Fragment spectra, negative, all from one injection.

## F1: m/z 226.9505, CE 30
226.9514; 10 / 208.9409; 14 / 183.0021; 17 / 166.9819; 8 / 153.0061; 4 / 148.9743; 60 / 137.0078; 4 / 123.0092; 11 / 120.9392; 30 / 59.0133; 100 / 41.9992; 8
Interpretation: Fragments with one fitting formula: 59.0133 C2H3O2-. No formula scored well. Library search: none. The spectrum may be mixed. RT = 583 s

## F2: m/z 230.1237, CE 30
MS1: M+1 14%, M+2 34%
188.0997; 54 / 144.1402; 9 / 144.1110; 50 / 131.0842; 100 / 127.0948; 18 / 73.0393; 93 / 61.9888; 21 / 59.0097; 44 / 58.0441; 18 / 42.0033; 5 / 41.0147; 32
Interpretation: Ion formula probably C8H16N5O3-. A better scan would help confirm this. RT = 436 s

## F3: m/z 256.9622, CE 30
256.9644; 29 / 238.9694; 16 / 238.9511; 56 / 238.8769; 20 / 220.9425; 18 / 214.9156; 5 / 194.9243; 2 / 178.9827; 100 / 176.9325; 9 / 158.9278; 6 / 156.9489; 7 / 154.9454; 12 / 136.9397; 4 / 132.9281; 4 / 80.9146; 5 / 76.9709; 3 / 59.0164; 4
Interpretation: Likely inorganic or metal-containing ion. Estimated probability 0.80. RT = 583 s

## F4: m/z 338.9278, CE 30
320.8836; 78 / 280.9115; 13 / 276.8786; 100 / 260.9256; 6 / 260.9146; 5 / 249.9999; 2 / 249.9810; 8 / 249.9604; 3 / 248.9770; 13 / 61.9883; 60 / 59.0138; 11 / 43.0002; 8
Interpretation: Likely inorganic or metal-containing ion. Estimated probability 0.80. RT = 602 s

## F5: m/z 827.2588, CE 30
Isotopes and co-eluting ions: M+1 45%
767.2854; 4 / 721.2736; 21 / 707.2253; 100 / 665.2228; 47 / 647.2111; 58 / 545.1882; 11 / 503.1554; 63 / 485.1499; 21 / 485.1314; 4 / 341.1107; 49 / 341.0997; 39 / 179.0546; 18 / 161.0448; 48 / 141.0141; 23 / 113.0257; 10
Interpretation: Ion formula probably C37H47O21-. Estimated probability 0.68. RT = 481 s.
Peak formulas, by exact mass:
- m/z 721.2736 C35H45O16-
- m/z 665.2228 C35H37O13-
- m/z 647.2111 C35H35O12-
- m/z 545.1882 C24H33O14-
- m/z 503.1554 C25H27O11-
- m/z 485.1499 C18H29O15-
- m/z 161.0448 C6H9O5-

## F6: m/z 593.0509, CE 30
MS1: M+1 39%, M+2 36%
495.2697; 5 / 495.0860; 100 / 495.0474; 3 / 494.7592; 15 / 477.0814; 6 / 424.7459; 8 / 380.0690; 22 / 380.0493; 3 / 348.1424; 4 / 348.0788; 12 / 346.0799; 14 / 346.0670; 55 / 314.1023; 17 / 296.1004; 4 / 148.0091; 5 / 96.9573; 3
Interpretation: No formula scored well. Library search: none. RT = 412 s

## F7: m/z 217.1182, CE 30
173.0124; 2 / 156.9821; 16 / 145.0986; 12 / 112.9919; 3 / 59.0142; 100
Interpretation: C9H17N2O4-; most likely C9H18N2O4 as [M-H]-. No structure assigned. Estimated probability 0.84. The spectrum may be mixed. RT = 453 s.
Peak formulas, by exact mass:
- m/z 145.0986 C6H13N2O2- (loss of C3H4O2)
- m/z 59.0142 C2H3O2-

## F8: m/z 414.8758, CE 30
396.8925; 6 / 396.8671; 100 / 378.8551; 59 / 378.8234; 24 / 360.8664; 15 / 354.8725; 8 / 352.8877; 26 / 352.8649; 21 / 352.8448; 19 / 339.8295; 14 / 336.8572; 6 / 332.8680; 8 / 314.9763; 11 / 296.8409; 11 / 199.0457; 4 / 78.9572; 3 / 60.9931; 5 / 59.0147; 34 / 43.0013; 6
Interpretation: Neutral losses: H2O to 396.8671, 2 H2O to 378.8551. No formula scored well. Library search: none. The spectrum may be mixed. RT = 559 s

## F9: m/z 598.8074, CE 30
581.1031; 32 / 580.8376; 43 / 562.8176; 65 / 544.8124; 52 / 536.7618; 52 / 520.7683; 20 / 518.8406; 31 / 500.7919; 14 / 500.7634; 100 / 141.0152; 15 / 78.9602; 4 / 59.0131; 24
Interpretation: Neutral losses: HPO3 to 518.8406. Fragments with one fitting formula: 59.0131 C2H3O2-. No formula scored well. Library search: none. The spectrum may be mixed. RT = 505 s

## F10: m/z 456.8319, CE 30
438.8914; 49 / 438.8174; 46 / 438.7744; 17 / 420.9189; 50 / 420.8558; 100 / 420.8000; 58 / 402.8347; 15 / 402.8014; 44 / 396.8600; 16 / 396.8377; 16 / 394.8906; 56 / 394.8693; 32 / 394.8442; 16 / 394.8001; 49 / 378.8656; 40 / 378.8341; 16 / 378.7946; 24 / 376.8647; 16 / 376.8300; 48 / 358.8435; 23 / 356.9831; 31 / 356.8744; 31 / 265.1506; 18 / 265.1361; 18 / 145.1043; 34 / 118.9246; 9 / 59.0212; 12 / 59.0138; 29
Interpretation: Neutral losses: HCl to 420.8558, 3 H2O to 402.8014, HPO3 to 376.8647. Fragments with one fitting formula: 59.0138 C2H3O2-. No formula scored well. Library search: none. RT = 550 s

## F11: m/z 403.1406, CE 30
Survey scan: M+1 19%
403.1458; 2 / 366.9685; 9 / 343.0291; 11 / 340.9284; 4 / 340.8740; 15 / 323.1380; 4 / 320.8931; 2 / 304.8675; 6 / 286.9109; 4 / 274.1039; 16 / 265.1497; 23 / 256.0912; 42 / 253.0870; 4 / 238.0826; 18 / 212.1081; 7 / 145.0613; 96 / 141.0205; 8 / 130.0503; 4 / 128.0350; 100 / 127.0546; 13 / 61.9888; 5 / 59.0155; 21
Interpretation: Fragments with one fitting formula: 145.0613 C5H9N2O3-, 128.0350 C5H6NO3-, 127.0546 C10H7-. No formula scored well. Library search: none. RT = 450 s

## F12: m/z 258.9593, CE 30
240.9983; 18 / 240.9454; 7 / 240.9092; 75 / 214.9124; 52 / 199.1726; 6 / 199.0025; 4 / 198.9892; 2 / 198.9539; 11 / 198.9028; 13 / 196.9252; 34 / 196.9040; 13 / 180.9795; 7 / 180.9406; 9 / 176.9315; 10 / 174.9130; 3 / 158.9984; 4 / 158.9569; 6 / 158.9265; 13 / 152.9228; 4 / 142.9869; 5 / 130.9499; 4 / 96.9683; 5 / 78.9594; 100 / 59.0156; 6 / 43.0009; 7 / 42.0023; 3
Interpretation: Likely inorganic or metal-containing ion. Estimated probability 0.80. The spectrum may be mixed. RT = 532 s

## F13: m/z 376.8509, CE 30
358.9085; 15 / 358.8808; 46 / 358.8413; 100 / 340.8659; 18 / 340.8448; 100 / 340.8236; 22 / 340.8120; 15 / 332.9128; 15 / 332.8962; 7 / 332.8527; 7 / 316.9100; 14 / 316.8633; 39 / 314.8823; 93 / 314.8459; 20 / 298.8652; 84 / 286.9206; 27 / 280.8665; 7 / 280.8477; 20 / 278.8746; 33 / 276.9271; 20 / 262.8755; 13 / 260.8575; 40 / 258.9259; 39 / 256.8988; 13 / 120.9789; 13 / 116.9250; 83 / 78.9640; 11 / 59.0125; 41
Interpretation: Neutral losses: H2O to 358.8413, H3PO4 to 278.8746. No formula scored well. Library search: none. RT = 575 s

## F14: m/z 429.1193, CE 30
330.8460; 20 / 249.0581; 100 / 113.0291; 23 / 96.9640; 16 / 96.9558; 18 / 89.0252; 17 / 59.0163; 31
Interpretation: Neutral losses: C6H12O6 to 249.0581. Fragments with one fitting formula: 89.0252 C3H5O3-. No formula scored well. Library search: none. RT = 412 s

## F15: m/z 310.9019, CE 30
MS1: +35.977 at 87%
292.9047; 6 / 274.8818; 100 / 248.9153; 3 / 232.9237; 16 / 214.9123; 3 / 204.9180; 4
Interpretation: Likely inorganic or metal-containing ion. Estimated probability 0.80. RT = 460 s

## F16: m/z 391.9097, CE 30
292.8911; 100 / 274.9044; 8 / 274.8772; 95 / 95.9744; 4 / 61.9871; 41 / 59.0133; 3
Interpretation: Likely inorganic or metal-containing ion. Estimated probability 0.80. RT = 582 s

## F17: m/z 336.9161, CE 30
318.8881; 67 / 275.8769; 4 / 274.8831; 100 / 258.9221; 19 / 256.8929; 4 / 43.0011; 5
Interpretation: Likely inorganic or metal-containing ion. Estimated probability 0.80. RT = 584 s

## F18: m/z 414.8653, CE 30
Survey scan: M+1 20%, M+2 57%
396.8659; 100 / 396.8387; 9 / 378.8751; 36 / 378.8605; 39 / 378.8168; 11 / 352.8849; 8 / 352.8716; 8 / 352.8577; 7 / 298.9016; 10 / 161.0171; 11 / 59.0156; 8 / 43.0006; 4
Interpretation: Likely inorganic or metal-containing ion. Estimated probability 0.80. RT = 587 s

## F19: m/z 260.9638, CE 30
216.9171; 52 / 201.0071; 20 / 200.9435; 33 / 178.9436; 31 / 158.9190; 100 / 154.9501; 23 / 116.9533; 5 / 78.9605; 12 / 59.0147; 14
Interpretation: Neutral losses: C2H4O2 to 200.9435. Fragments with one fitting formula: 59.0147 C2H3O2-. No formula scored well. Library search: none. The spectrum may be mixed. RT = 497 s

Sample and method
Study organism: Galaxea fascicularis, Clavularia inflata
Acquired on: ABI Sciex 6600 TripleTOF
Run details: treatment: heat stress (33 °C); time: 72 h; method: HILIC, negative mode; material: whole coral holobiont; chromatography: HILIC; ACQUITY UPLC BEH Amide (100 x 2.1mm,1.7um)
Data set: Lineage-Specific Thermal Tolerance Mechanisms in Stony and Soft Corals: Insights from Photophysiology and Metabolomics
